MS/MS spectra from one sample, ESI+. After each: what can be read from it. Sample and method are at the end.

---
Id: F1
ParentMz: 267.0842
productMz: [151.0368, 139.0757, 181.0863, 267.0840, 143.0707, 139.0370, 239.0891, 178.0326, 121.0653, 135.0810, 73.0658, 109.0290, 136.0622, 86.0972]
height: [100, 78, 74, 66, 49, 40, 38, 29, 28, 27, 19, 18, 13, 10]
annotation: ["C6H8NaO3+ loss of C5H8O3", "C8H11O2+ loss of C3H5NaO4", "C10H13O3+ loss of CH3NaO3", "C11H16NaO6+ (precursor)", null, "C5H8NaO3+ loss of C6H8O3", "C10H16NaO5+ loss of CO", null, "C8H9O+ loss of C3H7NaO5", "C9H11O+ loss of C2H5NaO5", "C4H9O+ loss of C7H7NaO5", "C6H5O2+ loss of C5H11NaO4", null, null]
ID: Ion formula probably C11H16NaO6+. Retention time: 288 s.

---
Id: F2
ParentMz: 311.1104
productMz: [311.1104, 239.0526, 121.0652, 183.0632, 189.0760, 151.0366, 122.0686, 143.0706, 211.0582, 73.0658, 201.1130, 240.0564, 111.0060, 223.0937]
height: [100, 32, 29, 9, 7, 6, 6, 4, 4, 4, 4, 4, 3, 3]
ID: Candidate ion formulas, none certain: C13H20NaO7+ (87% of fragment height). Fragments with one fitting formula: 73.0658 C4H9O+. Retention time: 294 s.

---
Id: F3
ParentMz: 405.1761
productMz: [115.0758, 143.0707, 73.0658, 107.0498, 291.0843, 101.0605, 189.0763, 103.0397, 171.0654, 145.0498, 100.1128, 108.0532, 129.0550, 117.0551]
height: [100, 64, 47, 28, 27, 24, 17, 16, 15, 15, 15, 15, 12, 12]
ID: Candidate ion formulas, none certain: C19H25N4O6+ (96% of fragment height). The first would be C19H24N4O6 as [M+H]+. Under C19H25N4O6+: peaks explained: 189.0763 C8H13O5+, 171.0654 C8H11O4+, 145.0498 C6H9O4+, 129.0550 C6H9O3+, 117.0551 C5H9O3+, 115.0758 C6H11O2+, 107.0498 C7H7O+, 103.0397 C4H7O3+, 101.0605 C5H9O2+, 100.1128 C6H14N+, 73.0658 C4H9O+. Retention time: 293 s.

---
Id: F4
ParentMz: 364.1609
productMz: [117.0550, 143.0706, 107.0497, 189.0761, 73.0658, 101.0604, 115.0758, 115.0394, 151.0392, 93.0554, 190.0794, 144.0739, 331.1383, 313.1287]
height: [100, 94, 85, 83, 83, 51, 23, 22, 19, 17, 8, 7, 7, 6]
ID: Candidate ion formulas, none certain: C15H26NO9+ (95% of fragment height). The first would be C15H22O9 as [M+NH4]+. Under C15H26NO9+: main product ions: 189.0761 C8H13O5+, 151.0392 C8H7O3+, 117.0550 C5H9O3+, 115.0758 C6H11O2+, 115.0394 C5H7O3+, 107.0497 C7H7O+, 101.0604 C5H9O2+, 93.0554 C3H9O3+, 73.0658 C4H9O+. Retention time: 296 s.

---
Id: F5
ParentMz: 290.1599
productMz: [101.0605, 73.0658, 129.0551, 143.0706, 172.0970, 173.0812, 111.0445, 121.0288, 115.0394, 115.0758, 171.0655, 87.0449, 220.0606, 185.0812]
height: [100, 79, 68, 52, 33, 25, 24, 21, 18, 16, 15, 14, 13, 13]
annotation: ["C5H9O2+ loss of C8H15NO4", "C4H9O+", "C6H9O3+ loss of C7H15NO3", null, "C8H14NO3+ loss of C5H10O3", "C8H13O4+ loss of C5H11NO2", "C6H7O2+ loss of C7H17NO4", "C7H5O2+ loss of C6H19NO4", "C5H7O3+ loss of C8H17NO3", "C6H11O2+ loss of C7H13NO4", "C8H11O4+ loss of C5H13NO2", "C4H7O2+", null, "C9H13O4+ loss of C4H11NO2"]
ID: Ion formula probably C13H24NO6+. Retention time: 288 s.

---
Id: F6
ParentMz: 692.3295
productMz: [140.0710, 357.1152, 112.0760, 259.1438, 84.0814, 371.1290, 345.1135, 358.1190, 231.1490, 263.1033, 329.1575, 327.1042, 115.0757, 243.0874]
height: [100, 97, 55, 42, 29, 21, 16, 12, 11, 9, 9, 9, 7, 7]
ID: Fragments with one fitting formula: 84.0814 C5H10N+. Often a marker: 84.0814 (lysine or pipecolate immonium); isomers are possible. Retention time: 289 s.

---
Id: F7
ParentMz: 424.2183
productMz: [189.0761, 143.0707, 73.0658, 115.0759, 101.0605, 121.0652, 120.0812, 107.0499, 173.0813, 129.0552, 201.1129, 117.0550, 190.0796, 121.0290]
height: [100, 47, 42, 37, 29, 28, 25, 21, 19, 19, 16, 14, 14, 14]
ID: Fragments with one fitting formula: 120.0812 C8H10N+, 117.0550 C5H9O3+, 107.0499 C7H7O+, 101.0605 C5H9O2+, 73.0658 C4H9O+. Often a marker: 120.0812 (phenylalanine immonium); isomers are possible. Retention time: 297 s.

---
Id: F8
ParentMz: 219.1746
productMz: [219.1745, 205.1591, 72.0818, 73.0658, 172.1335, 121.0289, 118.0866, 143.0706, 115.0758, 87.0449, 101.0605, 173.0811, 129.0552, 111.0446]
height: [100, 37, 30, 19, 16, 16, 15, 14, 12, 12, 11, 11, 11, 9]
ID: Ion formula probably C15H23O+. Retention time: 290 s.

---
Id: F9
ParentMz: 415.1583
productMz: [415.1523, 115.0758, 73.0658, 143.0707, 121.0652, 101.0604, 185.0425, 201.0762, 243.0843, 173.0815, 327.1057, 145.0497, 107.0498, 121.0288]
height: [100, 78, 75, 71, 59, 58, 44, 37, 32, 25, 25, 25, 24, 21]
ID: Fragments with one fitting formula: 107.0498 C7H7O+, 101.0604 C5H9O2+, 73.0658 C4H9O+. Retention time: 293 s.

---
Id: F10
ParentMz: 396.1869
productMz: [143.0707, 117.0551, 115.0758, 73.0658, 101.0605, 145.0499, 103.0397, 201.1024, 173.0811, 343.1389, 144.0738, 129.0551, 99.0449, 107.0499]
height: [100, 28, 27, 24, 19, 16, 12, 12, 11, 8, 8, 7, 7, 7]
annotation: [null, "C5H9O3+", "C6H11O2+", "C4H9O+", "C5H9O2+", "C6H9O4+", "C4H7O3+", null, "C8H13O4+", "C16H23O8+ loss of 2 H2O + NH3", null, "C6H9O3+", "C5H7O2+", "C7H7O+"]
ID: Ion formula probably C16H30NO10+. Retention time: 289 s.

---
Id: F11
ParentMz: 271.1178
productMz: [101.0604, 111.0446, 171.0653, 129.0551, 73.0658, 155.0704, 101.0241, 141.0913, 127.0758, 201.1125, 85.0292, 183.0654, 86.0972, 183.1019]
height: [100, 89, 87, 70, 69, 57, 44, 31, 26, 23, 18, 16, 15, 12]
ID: Fragments with one fitting formula: 101.0604 C5H9O2+, 101.0241 C4H5O3+, 86.0972 C5H12N+, 85.0292 C4H5O2+, 73.0658 C4H9O+. Retention time: 295 s.

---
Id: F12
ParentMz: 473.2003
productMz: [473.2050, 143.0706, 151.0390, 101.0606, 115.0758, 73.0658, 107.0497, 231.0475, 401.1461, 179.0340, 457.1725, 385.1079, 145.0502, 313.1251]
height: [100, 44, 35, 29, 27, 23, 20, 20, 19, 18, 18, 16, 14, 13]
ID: Fragments with one fitting formula: 101.0606 C5H9O2+, 73.0658 C4H9O+. Retention time: 297 s.

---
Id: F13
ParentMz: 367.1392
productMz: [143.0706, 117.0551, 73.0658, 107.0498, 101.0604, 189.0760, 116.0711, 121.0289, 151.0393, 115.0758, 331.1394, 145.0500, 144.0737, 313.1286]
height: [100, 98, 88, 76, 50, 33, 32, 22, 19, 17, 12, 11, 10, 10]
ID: Candidate ion formulas, none certain: C19H19N4O4+ (94% of fragment height). Fragments with one fitting formula: 117.0551 C5H9O3+, 116.0711 C5H10NO2+, 101.0604 C5H9O2+, 73.0658 C4H9O+. Retention time: 289 s.

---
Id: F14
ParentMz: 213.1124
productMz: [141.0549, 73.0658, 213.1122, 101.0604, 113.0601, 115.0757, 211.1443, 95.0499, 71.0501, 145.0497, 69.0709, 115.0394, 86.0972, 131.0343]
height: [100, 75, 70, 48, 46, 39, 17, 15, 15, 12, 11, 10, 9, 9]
annotation: ["C7H9O3+ loss of C4H8O", "C4H9O+ loss of C7H8O3", "C11H17O4+ (precursor)", "C5H9O2+ loss of C6H8O2", "C6H9O2+ loss of C5H8O2", "C6H11O2+ loss of C5H6O2", null, "C6H7O+ loss of C5H10O3", "C4H7O+ loss of C7H10O3", "C6H9O4+ loss of C5H8", "C5H9+ loss of C6H8O4", "C5H7O3+ loss of C6H10O", null, "C5H7O4+ loss of C6H10"]
ID: Ion formula probably C11H17O4+. This spectrum alone may not be enough to confirm it. Retention time: 292 s.

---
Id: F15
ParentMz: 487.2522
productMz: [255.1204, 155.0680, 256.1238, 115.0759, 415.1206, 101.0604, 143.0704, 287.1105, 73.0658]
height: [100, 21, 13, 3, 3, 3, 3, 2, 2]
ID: Candidate ion formulas, none certain: C22H40NaO10+ (86% of fragment height). Retention time: 295 s.

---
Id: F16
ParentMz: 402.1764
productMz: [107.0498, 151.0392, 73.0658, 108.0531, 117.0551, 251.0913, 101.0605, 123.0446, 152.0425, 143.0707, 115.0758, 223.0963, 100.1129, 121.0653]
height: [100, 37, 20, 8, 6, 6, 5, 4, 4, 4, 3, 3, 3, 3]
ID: Candidate ion formulas, none certain: C18H28NO9+ (88% of fragment height). The first would be C18H24O9 as [M+NH4]+. Under C18H28NO9+: main product ions: 251.0913 C13H15O5+, 151.0392 C8H7O3+, 117.0551 C5H9O3+, 107.0498 C7H7O+, 101.0605 C5H9O2+, 73.0658 C4H9O+. Retention time: 293 s.

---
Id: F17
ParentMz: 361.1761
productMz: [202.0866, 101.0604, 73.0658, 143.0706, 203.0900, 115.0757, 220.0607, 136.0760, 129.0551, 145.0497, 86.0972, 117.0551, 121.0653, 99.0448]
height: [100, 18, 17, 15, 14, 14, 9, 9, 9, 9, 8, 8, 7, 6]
annotation: ["C12H12NO2+ loss of C7H13NO3", "C5H9O2+", "C4H9O+", null, null, "C6H11O2+", "C11H10NO4+ loss of C8H15NO", "C8H10NO+", "C6H9O3+", "C6H9O4+", "C5H12N+", "C5H9O3+", "C8H9O+", "C5H7O2+"]
ID: Ion formula probably C19H25N2O5+. Retention time: 292 s.

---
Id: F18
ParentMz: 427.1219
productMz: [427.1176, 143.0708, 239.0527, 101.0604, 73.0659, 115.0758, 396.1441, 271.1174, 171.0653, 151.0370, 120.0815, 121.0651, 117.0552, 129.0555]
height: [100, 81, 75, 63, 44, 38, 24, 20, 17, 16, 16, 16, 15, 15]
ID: Fragments with one fitting formula: 129.0555 C6H9O3+, 120.0815 C8H10N+, 117.0552 C5H9O3+, 101.0604 C5H9O2+, 73.0659 C4H9O+. Often a marker: 120.0815 (phenylalanine immonium); isomers are possible. Retention time: 291 s.

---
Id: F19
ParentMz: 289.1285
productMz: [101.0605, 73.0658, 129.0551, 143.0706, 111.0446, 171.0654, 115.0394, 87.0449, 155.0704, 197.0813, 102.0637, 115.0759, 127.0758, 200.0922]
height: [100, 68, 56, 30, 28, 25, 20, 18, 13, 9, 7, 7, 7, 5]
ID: Candidate ion formulas, none certain: C13H21O7+ (94% of fragment height). The first would be C13H20O7 as [M+H]+. Under C13H21O7+: main product ions: 197.0813 C10H13O4+, 171.0654 C8H11O4+, 155.0704 C8H11O3+, 129.0551 C6H9O3+, 127.0758 C7H11O2+, 115.0759 C6H11O2+, 115.0394 C5H7O3+, 111.0446 C6H7O2+, 101.0605 C5H9O2+, 87.0449 C4H7O2+, 73.0658 C4H9O+. Retention time: 297 s.

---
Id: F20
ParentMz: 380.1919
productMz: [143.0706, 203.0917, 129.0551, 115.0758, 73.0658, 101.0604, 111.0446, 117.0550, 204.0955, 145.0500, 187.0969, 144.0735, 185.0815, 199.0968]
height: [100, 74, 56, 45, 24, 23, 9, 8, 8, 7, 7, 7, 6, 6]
annotation: [null, "C9H15O5+ loss of C7H15NO4", "C6H9O3+", "C6H11O2+", "C4H9O+", "C5H9O2+", "C6H7O2+", "C5H9O3+", null, "C6H9O4+", "C9H15O4+ loss of C7H15NO5", null, "C9H13O4+ loss of C7H17NO5", "C10H15O4+ loss of C6H15NO5"]
ID: Likely formula C16H26O9 ([M+NH4]+, ion C16H30NO9+). Retention time: 290 s.

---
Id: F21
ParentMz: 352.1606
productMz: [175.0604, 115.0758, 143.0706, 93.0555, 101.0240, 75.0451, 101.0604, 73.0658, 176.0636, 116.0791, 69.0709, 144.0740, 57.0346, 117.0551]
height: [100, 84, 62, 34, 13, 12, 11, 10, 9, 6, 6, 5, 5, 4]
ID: Fragments with one fitting formula: 101.0604 C5H9O2+, 101.0240 C4H5O3+, 93.0555 C3H9O3+, 75.0451 C3H7O2+, 73.0658 C4H9O+, 69.0709 C5H9+. Retention time: 288 s.

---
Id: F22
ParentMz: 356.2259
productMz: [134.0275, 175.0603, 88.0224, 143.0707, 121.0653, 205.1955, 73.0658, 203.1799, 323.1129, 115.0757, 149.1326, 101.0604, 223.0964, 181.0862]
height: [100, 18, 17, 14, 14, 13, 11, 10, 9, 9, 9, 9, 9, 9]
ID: Candidate ion formulas, none certain: C19H34NO3S+ (81% of fragment height). Fragments with one fitting formula: 149.1326 C11H17+, 101.0604 C5H9O2+, 73.0658 C4H9O+. Retention time: 294 s.

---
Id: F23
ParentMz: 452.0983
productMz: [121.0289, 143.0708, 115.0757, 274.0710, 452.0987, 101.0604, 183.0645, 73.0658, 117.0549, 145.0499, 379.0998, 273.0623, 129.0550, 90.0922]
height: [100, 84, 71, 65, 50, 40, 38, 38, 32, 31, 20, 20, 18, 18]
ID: Fragments with one fitting formula: 117.0549 C5H9O3+, 101.0604 C5H9O2+, 90.0922 C4H12NO+, 73.0658 C4H9O+. Retention time: 289 s.

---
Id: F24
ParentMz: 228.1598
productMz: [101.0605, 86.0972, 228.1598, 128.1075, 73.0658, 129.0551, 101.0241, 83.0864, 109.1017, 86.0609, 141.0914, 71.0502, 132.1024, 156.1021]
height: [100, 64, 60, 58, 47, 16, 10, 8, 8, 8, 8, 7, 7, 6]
annotation: ["C5H9O2+ loss of C7H13NO", "C5H12N+ loss of C7H10O3", "C12H22NO3+ (precursor)", "C7H14NO+ loss of C5H8O2", "C4H9O+ loss of C8H13NO2", "C6H9O3+ loss of C6H13N", "C4H5O3+ loss of C8H17N", "C6H11+ loss of C6H11NO3", "C8H13+ loss of C4H9NO3", "C4H8NO+ loss of C8H14O2", "C8H13O2+ loss of C4H9NO", "C4H7O+ loss of C8H15NO2", "C6H14NO2+ loss of C6H8O", "C8H14NO2+ loss of C4H8O"]
ID: Ion formula probably C12H22NO3+. This spectrum alone may not be enough to confirm it. Retention time: 293 s.

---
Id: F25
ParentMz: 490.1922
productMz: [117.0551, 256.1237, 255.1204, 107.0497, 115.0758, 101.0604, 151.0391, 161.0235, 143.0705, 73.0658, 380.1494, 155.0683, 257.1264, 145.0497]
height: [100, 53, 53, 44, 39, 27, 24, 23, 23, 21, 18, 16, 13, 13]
annotation: ["C5H9O3+", null, null, "C7H7O+", "C6H11O2+", "C5H9O2+", "C8H7O3+", "C9H5O3+", null, "C4H9O+", "C19H24O8+•", null, null, "C6H9O4+"]
ID: Ion formula probably C21H32NO12+. This ion alone may not settle the call. Retention time: 297 s.

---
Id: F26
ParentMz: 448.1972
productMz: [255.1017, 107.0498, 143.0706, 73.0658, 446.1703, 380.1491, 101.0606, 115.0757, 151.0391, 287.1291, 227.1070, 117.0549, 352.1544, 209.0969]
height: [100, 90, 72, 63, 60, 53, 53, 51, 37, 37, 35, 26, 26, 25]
annotation: ["C16H15O3+ loss of C7H15NO5", "C7H7O+", null, "C4H9O+", null, "C22H22NO5+ loss of CH8O3", "C5H9O2+", "C6H11O2+", "C8H7O3+", "C17H19O4+ loss of C6H11NO4", "C15H15O2+", "C5H9O3+", "C21H22NO4+ loss of C2H8O4", "C15H13O+"]
ID: Likely formula C23H29NO8 ([M+H]+, ion C23H30NO8+). Retention time: 294 s.

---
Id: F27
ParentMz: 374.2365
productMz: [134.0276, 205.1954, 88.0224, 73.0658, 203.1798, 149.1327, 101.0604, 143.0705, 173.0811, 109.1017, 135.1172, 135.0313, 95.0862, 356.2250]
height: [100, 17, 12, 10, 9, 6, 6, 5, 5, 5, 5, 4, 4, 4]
annotation: ["C4H8NO2S+", "C15H25+ loss of C4H11NO4S", "C3H6NS+", "C4H9O+", "C15H23+ loss of C4H13NO4S", "C11H17+", "C5H9O2+", null, "C8H13O4+", "C8H13+", "C10H15+", null, null, null]
ID: Ion formula probably C19H36NO4S+. Retention time: 294 s.

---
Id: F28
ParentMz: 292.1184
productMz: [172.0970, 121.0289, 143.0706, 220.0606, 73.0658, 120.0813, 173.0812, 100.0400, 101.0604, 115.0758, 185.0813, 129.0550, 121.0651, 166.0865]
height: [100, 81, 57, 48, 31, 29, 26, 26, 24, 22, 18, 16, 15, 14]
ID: Candidate ion formulas, none certain: C15H18NO5+ (100% of fragment height). The first would be C15H17NO5 as [M+H]+. Under C15H18NO5+: fragments: 220.0606 C11H10NO4+, 185.0813 C9H13O4+, 173.0812 C8H13O4+, 172.0970 C8H14NO3+, 166.0865 C9H12NO2+, 129.0550 C6H9O3+, 121.0651 C8H9O+, 121.0289 C7H5O2+, 120.0813 C8H10N+, 115.0758 C6H11O2+, 101.0604 C5H9O2+, 100.0400 C4H6NO2+, 73.0658 C4H9O+. Retention time: 291 s.

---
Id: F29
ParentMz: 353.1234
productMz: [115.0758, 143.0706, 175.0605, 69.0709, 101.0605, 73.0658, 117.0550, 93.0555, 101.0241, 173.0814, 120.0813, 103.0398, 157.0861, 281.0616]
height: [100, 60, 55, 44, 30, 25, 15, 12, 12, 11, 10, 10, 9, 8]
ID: Candidate ion formulas, none certain: C17H21O8+ (87% of fragment height). The first would be C17H20O8 as [M+H]+. Under C17H21O8+: fragments: 175.0605 C7H11O5+, 173.0814 C8H13O4+, 157.0861 C8H13O3+, 117.0550 C5H9O3+, 115.0758 C6H11O2+, 103.0398 C4H7O3+, 101.0605 C5H9O2+, 101.0241 C4H5O3+, 93.0555 C3H9O3+, 73.0658 C4H9O+, 69.0709 C5H9+. Retention time: 295 s.

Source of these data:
Species: Fusarium fujikuroi
MS platform: Q Exactive
Study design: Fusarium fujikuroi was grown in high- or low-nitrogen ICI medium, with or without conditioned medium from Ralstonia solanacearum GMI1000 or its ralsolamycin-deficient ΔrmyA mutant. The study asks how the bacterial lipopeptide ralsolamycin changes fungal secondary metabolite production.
Material: culture extract
Medium: high-nitrogen ICI medium (60 mM NH4NO3)
Treatment: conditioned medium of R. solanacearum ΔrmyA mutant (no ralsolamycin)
Project: Fusarium
MassIVE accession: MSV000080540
